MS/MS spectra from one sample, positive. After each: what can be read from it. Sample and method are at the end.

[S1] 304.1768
x = 304.177 I = 999 ion = precursor, x = 245.128 I = 490 ion = C14H17N2O2+ loss of CH5N3, x = 287.151 I = 168 ion = C15H19N4O2+ loss of NH3, x = 244.144 I = 71 ion = C14H18N3O+ loss of CH4N2O, x = 158.117 I = 56 ion = C8H16NO2+, x = 246.132 I = 42, x = 217.134 I = 37 ion = C13H17N2O+ loss of C2H5N3O, x = 146.081 I = 30, x = 288.154 I = 24, x = 129.102 I = 20 ion = C6H13N2O+, x = 212.092 I = 18, x = 137.046 I = 17, x = 276.086 I = 17, x = 218.048 I = 16
Interpretation: Tentatively N=C(N)NCCCC1NC(=O)C(Cc2ccccc2)NC1=O or a related isomer (C15H21N5O2, [M+H]+). Likely class: Carboxylic acids and derivatives. It comes off at 1.4 min.
Chance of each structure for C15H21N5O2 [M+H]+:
- N=C(N)NCCCC1NC(=O)C(Cc2ccccc2)NC1=O: 0.64
- something else: 0.36

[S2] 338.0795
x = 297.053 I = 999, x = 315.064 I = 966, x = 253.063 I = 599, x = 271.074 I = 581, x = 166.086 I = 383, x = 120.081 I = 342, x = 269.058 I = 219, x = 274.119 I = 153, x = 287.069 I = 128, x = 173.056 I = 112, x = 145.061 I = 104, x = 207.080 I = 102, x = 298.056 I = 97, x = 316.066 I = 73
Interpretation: Low-mass fragments fit 173.056 C6H9N2O4+, 145.061 C5H9N2O3+, 120.081 C8H10N+. It comes off at 1.5 min.

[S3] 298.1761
x = 167.154 I = 999 ion = C10H19N2+, x = 195.149 I = 758 ion = C11H19N2O+, x = 298.176 I = 694 ion = precursor, x = 223.144 I = 689 ion = C12H19N2O2+ loss of C2H5NO2, x = 150.128 I = 468 ion = C10H16N+, x = 211.144 I = 398 ion = C11H19N2O2+ loss of C3H5NO2, x = 194.117 I = 343 ion = C11H16NO2+, x = 201.123 I = 318 ion = C9H17N2O3+ loss of C5H7NO, x = 193.133 I = 100 ion = C11H17N2O+, x = 148.112 I = 97 ion = C10H14N+, x = 236.055 I = 73, x = 254.100 I = 61, x = 206.045 I = 61, x = 262.071 I = 60
Interpretation: Best ion formula, uncertain: C14H24N3O4+. This scan alone may not settle the call. It comes off at 1.6 min.

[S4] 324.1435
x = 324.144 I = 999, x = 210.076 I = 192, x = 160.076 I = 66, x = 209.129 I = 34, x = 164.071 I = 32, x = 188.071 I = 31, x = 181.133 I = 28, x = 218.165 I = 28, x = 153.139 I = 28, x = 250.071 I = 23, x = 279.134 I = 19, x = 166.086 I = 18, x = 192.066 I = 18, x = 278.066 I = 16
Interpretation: Low-mass fragments fit 153.139 C9H17N2+. It comes off at 1.6 min.

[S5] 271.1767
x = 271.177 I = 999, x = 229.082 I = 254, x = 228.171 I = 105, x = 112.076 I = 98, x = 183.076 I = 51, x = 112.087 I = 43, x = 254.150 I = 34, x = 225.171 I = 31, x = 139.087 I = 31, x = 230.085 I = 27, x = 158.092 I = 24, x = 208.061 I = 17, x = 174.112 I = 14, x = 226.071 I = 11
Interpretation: Neutral losses: NH3 to 254.150, HNCO to 228.171, CH2O2 to 225.171. Low-mass fragments fit 174.112 C8H16NO3+, 158.092 C6H12N3O2+, 139.087 C7H11N2O+, 112.087 C5H10N3+, 112.076 C6H10NO+. It comes off at 1.6 min.

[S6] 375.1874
x = 375.188 I = 999 ion = precursor, x = 287.171 I = 239 ion = C12H23N4O4+ loss of C3H4O3, x = 262.104 I = 231 ion = C9H16N3O6+, x = 100.076 I = 184 ion = C5H10NO+, x = 295.177 I = 123 ion = C14H23N4O3+ loss of CH4O4, x = 313.187 I = 108 ion = C14H25N4O4+ loss of CH2O3, x = 357.177 I = 102 ion = C15H25N4O6+ loss of H2O, x = 314.160 I = 87, x = 174.087 I = 68 ion = C6H12N3O3+, x = 222.113 I = 67 ion = C12H16NO3+, x = 156.113 I = 57 ion = C7H14N3O+, x = 227.139 I = 52 ion = C11H19N2O3+, x = 283.128 I = 48 ion = C13H19N2O5+ loss of C2H8N2O2, x = 128.082 I = 44 ion = C5H10N3O+
Interpretation: Ion C15H27N4O7+, likely [M+H]+ of C15H26N4O7; structure open. This scan alone may not settle the call. It comes off at 1.6 min.

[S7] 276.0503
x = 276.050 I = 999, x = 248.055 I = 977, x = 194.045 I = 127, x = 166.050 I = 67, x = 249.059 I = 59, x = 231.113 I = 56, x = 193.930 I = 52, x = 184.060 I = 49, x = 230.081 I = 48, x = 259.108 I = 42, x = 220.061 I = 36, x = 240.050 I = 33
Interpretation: Candidate ion formulas, none certain: C13H10NO6+, score 0.61. Top candidate: [M+H]+ of C13H9NO6. Assuming C13H10NO6+: peaks explained: 248.055 C12H10NO5+, 194.045 C9H8NO4+. Neutral losses: CO to 248.055. It comes off at 1.7 min.

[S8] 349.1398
x = 349.139 I = 999 ion = precursor, x = 304.176 I = 374, x = 249.087 I = 268 ion = C12H13N2O4+, x = 132.102 I = 148 ion = C6H14NO2+, x = 131.070 I = 59 ion = C6H11O3+, x = 221.092 I = 56 ion = C11H13N2O3+, x = 202.108 I = 41 ion = C9H16NO4+, x = 331.129 I = 27 ion = C17H19N2O5+ loss of H2O, x = 203.113 I = 25, x = 272.150 I = 23, x = 250.091 I = 20, x = 277.118 I = 20 ion = C14H17N2O4+ loss of C3H4O2, x = 159.065 I = 17 ion = C7H11O4+, x = 321.072 I = 16
Interpretation: Best ion formula, uncertain: C17H21N2O6+. It comes off at 1.7 min.
Chance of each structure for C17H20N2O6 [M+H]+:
- CC(C)(C)OC(=O)NC1CC(=O)c2ccccc2N(CC(=O)O)C1=O: 0.09
- CC(CC(=O)ON1C(=O)c2ccccc2C1=O)NC(=O)OC(C)(C)C: 0.05
- something else: 0.86

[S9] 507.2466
x = 507.245 I = 999 ion = precursor, x = 410.192 I = 259 ion = C19H28N3O7+ loss of C5H7NO, x = 181.134 I = 224 ion = C10H17N2O+, x = 270.134 I = 153 ion = C13H20NO5+, x = 183.149 I = 116 ion = C10H19N2O+, x = 211.144 I = 109 ion = C11H19N2O2+, x = 297.108 I = 100 ion = C13H17N2O6+, x = 461.250 I = 90, x = 298.128 I = 89 ion = C14H20NO6+, x = 366.166 I = 88 ion = C17H24N3O6+, x = 376.161 I = 82, x = 148.112 I = 79 ion = C10H14N+, x = 479.250 I = 70 ion = C23H35N4O7+ loss of CO, x = 253.118 I = 64 ion = C12H17N2O4+
Interpretation: Ion C24H35N4O8+, likely [M+H]+ of C24H34N4O8; structure open. This scan alone may not settle the call. It comes off at 1.7 min.
Chance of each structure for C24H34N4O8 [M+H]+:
- CC(C)C(NC(=O)C1CCCN1C(=O)C(N)Cc1ccc(O)cc1)C(=O)NC(CCC(=O)O)C(=O)O (in silico): 0.13
- something else: 0.87

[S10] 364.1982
x = 217.130 I = 999 ion = C8H17N4O3+, x = 364.198 I = 663 ion = precursor, x = 199.119 I = 151 ion = C8H15N4O2+, x = 166.086 I = 140 ion = C9H12NO2+, x = 157.097 I = 74 ion = C7H13N2O2+, x = 182.092 I = 68 ion = C8H12N3O2+, x = 120.081 I = 67 ion = C8H10N+, x = 218.134 I = 56, x = 112.087 I = 50 ion = C5H10N3+, x = 115.087 I = 41 ion = C5H11N2O+, x = 305.148 I = 37, x = 226.107 I = 36, x = 208.097 I = 33
Interpretation: Tentatively CC(=O)NC(CCCN=C(N)N)C(=O)NC(Cc1ccccc1)C(=O)O or a related isomer (C17H25N5O4, [M+H]+). Likely class: Polypeptides. It comes off at 1.8 min.
Chance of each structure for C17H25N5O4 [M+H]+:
- CC(=O)NC(CCCN=C(N)N)C(=O)NC(Cc1ccccc1)C(=O)O: 0.41
- something else: 0.59

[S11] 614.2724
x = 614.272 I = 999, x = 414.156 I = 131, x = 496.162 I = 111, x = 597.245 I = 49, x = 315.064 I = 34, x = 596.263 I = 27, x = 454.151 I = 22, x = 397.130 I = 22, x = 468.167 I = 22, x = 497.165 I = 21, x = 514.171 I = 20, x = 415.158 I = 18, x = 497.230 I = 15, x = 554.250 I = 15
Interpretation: Neutral losses: NH3 to 597.245, H2O to 596.263, C2H4O2 to 554.250. It comes off at 1.8 min.

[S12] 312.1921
x = 169.134 I = 999 ion = C9H17N2O+, x = 197.128 I = 504 ion = C10H17N2O2+, x = 116.071 I = 239 ion = C5H10NO2+, x = 170.137 I = 65, x = 198.132 I = 38
Interpretation: Tentatively Pro-Val-Pro, CC(C)C(NC(=O)C1CCCN1)C(=O)N1CCCC1C(=O)O or a related isomer (C15H25N3O4, [M+H]+). Likely class: Carboxylic acids and derivatives. It comes off at 1.8 min.
Chance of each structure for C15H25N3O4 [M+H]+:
- Pro-Val-Pro, CC(C)C(NC(=O)C1CCCN1)C(=O)N1CCCC1C(=O)O: 0.30
- Val-pro-pro, CC(C)C(N)C(=O)N1CCCC1C(=O)N1CCCC1C(=O)O: 0.11
- something else: 0.59

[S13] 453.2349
x = 209.128 I = 999 ion = C11H17N2O2+, x = 153.139 I = 835 ion = C9H17N2+, x = 181.133 I = 758 ion = C10H17N2O+, x = 257.113 I = 342 ion = C11H17N2O5+, x = 227.139 I = 110 ion = C11H19N2O3+, x = 210.132 I = 74, x = 154.142 I = 55, x = 182.137 I = 53, x = 453.234 I = 49 ion = precursor, x = 225.124 I = 40 ion = C11H17N2O3+, x = 130.086 I = 38, x = 297.119 I = 34, x = 110.071 I = 33
Interpretation: Ion C21H33N4O7+, likely [M+H]+ of C21H32N4O7; structure open. It comes off at 1.9 min.

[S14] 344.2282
x = 133.086 I = 999 ion = C6H13O3+, x = 327.201 I = 331 ion = C14H31O8+ loss of NH3, x = 177.112 I = 251 ion = C8H17O4+, x = 282.097 I = 121, x = 298.164 I = 65, x = 283.175 I = 58 ion = C12H27O7+ loss of C2H7NO, x = 116.071 I = 58, x = 239.149 I = 51 ion = C10H23O6+, x = 114.066 I = 39, x = 228.087 I = 38, x = 221.139 I = 37, x = 134.089 I = 36, x = 199.108 I = 36
Interpretation: Likely heptaethylene glycol, OCCOCCOCCOCCOCCOCCOCCO (C14H30O8, [M+NH4]+). Likely class: Organooxygen compounds. It comes off at 2.0 min.
Chance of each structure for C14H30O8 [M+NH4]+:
- heptaethylene glycol, OCCOCCOCCOCCOCCOCCOCCO: 0.79
- something else: 0.21

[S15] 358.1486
x = 103.039 I = 999 ion = C4H7O3+, x = 238.107 I = 819 ion = C12H16NO4+, x = 133.086 I = 627 ion = C6H13O3+, x = 358.150 I = 410 ion = precursor, x = 242.066 I = 205 ion = C10H12NO6+, x = 174.113 I = 184 ion = C8H16NO3+, x = 132.102 I = 182 ion = C6H14NO2+, x = 220.097 I = 169 ion = C12H14NO3+, x = 313.139 I = 168, x = 256.118 I = 167 ion = C12H18NO5+, x = 226.119 I = 158, x = 341.181 I = 158, x = 209.056 I = 157, x = 194.118 I = 156 ion = C11H16NO2+
Interpretation: Best ion formula, uncertain: C16H24NO8+. It comes off at 2.0 min.

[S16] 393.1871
x = 358.150 I = 999 ion = C16H24NO8+ loss of H2O + NH3, x = 238.107 I = 544, x = 340.139 I = 327 ion = C16H22NO7+ loss of 2 H2O + NH3, x = 256.118 I = 265 ion = C12H18NO5+, x = 359.153 I = 123, x = 266.102 I = 81 ion = C13H16NO5+, x = 174.113 I = 68 ion = C8H16NO3+, x = 284.113 I = 59 ion = C13H18NO6+, x = 341.142 I = 45, x = 220.097 I = 41, x = 200.091 I = 40, x = 239.111 I = 37, x = 358.113 I = 33
Interpretation: Best ion formula, uncertain: C16H29N2O9+. Another ion of the same compound would help confirm this. It comes off at 2.0 min.

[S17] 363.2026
x = 363.203 I = 999 ion = precursor, x = 235.119 I = 50 ion = C11H15N4O2+, x = 226.108 I = 28 ion = C11H16NO4+, x = 126.091 I = 27 ion = C7H12NO+, x = 192.066 I = 27 ion = C10H10NO3+, x = 208.097 I = 23 ion = C11H14NO3+, x = 120.081 I = 18 ion = C8H10N+, x = 229.071 I = 16, x = 254.102 I = 15, x = 227.056 I = 15, x = 294.144 I = 12 ion = C14H20N3O4+ loss of C4H7N, x = 300.144 I = 12, x = 110.071 I = 11 ion = C5H8N3+, x = 291.134 I = 11 ion = C15H19N2O4+ loss of C3H8N2
Interpretation: Best ion formula, uncertain: C18H27N4O4+. This scan alone may not settle the call. It comes off at 2.0 min.

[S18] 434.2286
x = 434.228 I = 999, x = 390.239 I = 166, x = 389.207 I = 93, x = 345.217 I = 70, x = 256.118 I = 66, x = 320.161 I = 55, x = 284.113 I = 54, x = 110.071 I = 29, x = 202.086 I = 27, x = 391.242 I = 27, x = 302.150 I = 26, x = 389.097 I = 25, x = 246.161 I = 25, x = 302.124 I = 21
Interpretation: Candidate ion formulas, none certain: C22H32N3O6+, score 0.53. Top candidate: [M+H]+ of C22H31N3O6. Assuming C22H32N3O6+: main product ions: 390.239 C21H32N3O4+, 389.207 C21H29N2O5+, 345.217 C20H29N2O3+, 320.161 C16H22N3O4+, 302.150 C16H20N3O3+, 284.113 C13H18NO6+, 256.118 C12H18NO5+, 246.161 C14H20N3O+, 202.086 C12H12NO2+, 110.071 C5H8N3+. Neutral losses: CO2 to 390.239, CH3NO to 389.207. It comes off at 2.0 min.

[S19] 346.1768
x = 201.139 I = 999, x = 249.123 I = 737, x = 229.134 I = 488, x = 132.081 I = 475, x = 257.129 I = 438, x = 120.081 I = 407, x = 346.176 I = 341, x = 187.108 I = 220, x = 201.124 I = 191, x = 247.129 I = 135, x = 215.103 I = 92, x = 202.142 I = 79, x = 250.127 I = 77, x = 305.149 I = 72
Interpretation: Candidate ion formulas, none certain: C18H24N3O4+, score 0.89. Top candidate: [M+H]+ of C18H23N3O4. Assuming C18H24N3O4+: assigned ions: 305.149 C16H21N2O4+, 257.129 C15H17N2O2+, 249.123 C13H17N2O3+, 229.134 C14H17N2O+, 215.103 C9H15N2O4+, 201.139 C13H17N2+, 201.124 C9H17N2O3+, 187.108 C8H15N2O3+, 132.081 C9H10N+, 120.081 C8H10N+. It comes off at 2.1 min.

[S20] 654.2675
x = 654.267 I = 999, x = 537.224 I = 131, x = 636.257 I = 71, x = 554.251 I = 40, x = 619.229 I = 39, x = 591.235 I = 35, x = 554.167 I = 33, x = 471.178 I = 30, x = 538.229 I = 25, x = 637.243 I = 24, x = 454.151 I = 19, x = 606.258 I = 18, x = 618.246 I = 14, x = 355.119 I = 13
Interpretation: Neutral losses: H2O to 636.257, H2O + NH3 to 619.229, 2 H2O to 618.246. It comes off at 2.1 min.

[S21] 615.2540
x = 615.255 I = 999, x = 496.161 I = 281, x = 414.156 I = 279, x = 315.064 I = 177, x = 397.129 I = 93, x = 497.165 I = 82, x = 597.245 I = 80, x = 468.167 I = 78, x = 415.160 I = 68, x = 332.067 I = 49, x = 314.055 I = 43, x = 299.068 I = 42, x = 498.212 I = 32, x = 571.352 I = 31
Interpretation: Candidate ion formulas, none certain: C32H40FN2O7S+, score 0.49. Neutral losses: H2O to 597.245. It comes off at 2.1 min.

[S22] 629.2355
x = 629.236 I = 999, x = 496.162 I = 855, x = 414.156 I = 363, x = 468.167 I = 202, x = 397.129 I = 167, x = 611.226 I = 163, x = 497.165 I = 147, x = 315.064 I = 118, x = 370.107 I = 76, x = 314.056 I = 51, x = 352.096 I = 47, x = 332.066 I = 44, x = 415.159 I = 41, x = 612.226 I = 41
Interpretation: Neutral losses: H2O to 611.226. It comes off at 2.2 min.

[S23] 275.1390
x = 275.139 I = 999 ion = precursor, x = 212.092 I = 737, x = 132.102 I = 577 ion = C6H14NO2+, x = 258.097 I = 287, x = 144.066 I = 181 ion = C6H10NO3+, x = 116.071 I = 164 ion = C5H10NO2+, x = 178.086 I = 102 ion = C10H12NO2+ loss of C5H7NO, x = 194.081 I = 92 ion = C10H12NO3+ loss of C5H7N, x = 132.081 I = 63 ion = C9H10N+, x = 166.086 I = 63 ion = C9H12NO2+, x = 213.095 I = 47, x = 118.086 I = 33 ion = C5H12NO2+, x = 126.055 I = 30 ion = C6H8NO2+, x = 240.087 I = 28
Interpretation: Best ion formula, uncertain: C15H19N2O3+. It comes off at 2.2 min.

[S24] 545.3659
x = 545.365 I = 999 ion = precursor, x = 227.139 I = 791 ion = C11H19N2O3+, x = 303.239 I = 586 ion = C14H31N4O3+, x = 201.123 I = 343 ion = C9H17N2O3+, x = 243.134 I = 256 ion = C11H19N2O4+, x = 319.234 I = 229 ion = C14H31N4O4+, x = 385.245 I = 225 ion = C18H33N4O5+, x = 185.128 I = 174 ion = C9H17N2O2+, x = 427.255 I = 129 ion = C20H35N4O6+, x = 361.244 I = 94 ion = C16H33N4O5+, x = 345.250 I = 89 ion = C16H33N4O4+, x = 267.135 I = 69, x = 370.149 I = 66, x = 168.102 I = 53 ion = C9H14NO2+
Interpretation: Tentatively CC(=O)N(O)CCCCCNC(=O)CCC(=O)NCCCCCNC(=O)CCC(=O)N(O)CCCCCN or a related isomer (C25H48N6O7, [M+H]+). Likely class: Fatty Acyls. It comes off at 2.2 min.
Chance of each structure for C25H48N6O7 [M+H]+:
- CC(=O)N(O)CCCCCNC(=O)CCC(=O)N(O)CCCCCNC(=O)CCC(=O)NCCCCCN: 0.15
- CC(=O)NCCCCCNC(=O)CCC(=O)N(O)CCCCCNC(=O)CCC(=O)N(O)CCCCCN: 0.08
- CC(=O)N(O)CCCCCNC(=O)CCC(=O)NCCCCCNC(=O)CCC(=O)N(O)CCCCCN: 0.05
- something else: 0.72

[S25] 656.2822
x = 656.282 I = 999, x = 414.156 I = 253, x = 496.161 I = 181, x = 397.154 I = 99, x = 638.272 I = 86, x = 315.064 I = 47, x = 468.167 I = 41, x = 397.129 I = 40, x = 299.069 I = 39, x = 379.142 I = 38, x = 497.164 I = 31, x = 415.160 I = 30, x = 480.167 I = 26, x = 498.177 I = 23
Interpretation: Neutral losses: H2O to 638.272. It comes off at 2.2 min.

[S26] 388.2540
x = 133.086 I = 999 ion = C6H13O3+, x = 177.112 I = 268 ion = C8H17O4+, x = 371.228 I = 185 ion = C16H35O9+ loss of NH3, x = 182.045 I = 118, x = 198.040 I = 77, x = 327.202 I = 44 ion = C14H31O8+ loss of C2H7NO, x = 134.089 I = 41, x = 221.138 I = 40, x = 180.029 I = 40, x = 283.175 I = 39, x = 226.035 I = 39
Interpretation: Likely Octaethylene glycol, OCCOCCOCCOCCOCCOCCOCCOCCO (C16H34O9, [M+NH4]+). Likely class: Organooxygen compounds. It comes off at 2.2 min.
Chance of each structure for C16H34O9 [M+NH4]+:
- Octaethylene glycol, OCCOCCOCCOCCOCCOCCOCCOCCO: 0.89
- something else: 0.11

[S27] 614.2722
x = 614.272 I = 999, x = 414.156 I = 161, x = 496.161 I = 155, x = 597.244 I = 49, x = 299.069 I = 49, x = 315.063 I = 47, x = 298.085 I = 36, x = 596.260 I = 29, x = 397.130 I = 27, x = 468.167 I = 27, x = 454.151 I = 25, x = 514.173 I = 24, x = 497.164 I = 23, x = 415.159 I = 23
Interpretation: Candidate ion formulas, none certain: C31H40N3O10+, score 0.21. Neutral losses: NH3 to 597.244, H2O to 596.260. It comes off at 2.3 min.

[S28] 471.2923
x = 427.303 I = 999 ion = C19H43N2O8+ loss of CO2, x = 175.119 I = 457, x = 225.196 I = 199 ion = C13H25N2O+, x = 428.306 I = 141, x = 253.191 I = 96 ion = C14H25N2O2+, x = 112.112 I = 78 ion = C7H14N+, x = 366.250 I = 56 ion = C17H36NO7+, x = 410.276 I = 52 ion = C19H40NO8+ loss of CH3NO2, x = 158.092 I = 49, x = 357.250 I = 39, x = 297.192 I = 37, x = 384.260 I = 36, x = 199.180 I = 34, x = 288.203 I = 30
Interpretation: Best ion formula, uncertain: C20H43N2O10+. Another ion of the same compound would help confirm this. It comes off at 2.3 min.

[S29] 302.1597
x = 218.102 I = 999 ion = C9H16NO5+ loss of C5H8O, x = 200.092 I = 916 ion = C9H14NO4+, x = 238.107 I = 809 ion = C12H16NO4+ loss of C2H8O2, x = 256.118 I = 693 ion = C12H18NO5+ loss of C2H6O, x = 118.086 I = 414 ion = C5H12NO2+, x = 159.102 I = 307 ion = C8H15O3+, x = 206.081 I = 289 ion = C11H12NO3+ loss of C3H12O3, x = 302.160 I = 266 ion = precursor, x = 144.065 I = 260 ion = C6H10NO3+, x = 173.081 I = 218 ion = C8H13O4+, x = 284.113 I = 155, x = 139.039 I = 151 ion = C7H7O3+, x = 167.034 I = 140, x = 220.097 I = 129 ion = C12H14NO3+ loss of C2H10O3
Interpretation: Best ion formula, uncertain: C14H24NO6+. This scan alone may not settle the call. It comes off at 2.3 min.

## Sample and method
Organism or sample type: Actinobacteria bacterium OV320
Acquired on: Q Exactive
Method: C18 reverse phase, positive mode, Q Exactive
Material: culture supernatant
Medium: R2A
Strain: Actinobacteria bacterium OV320
Extract: methanol-water (1:1)
Study: Populus trees 153 microbial isolates
Accession: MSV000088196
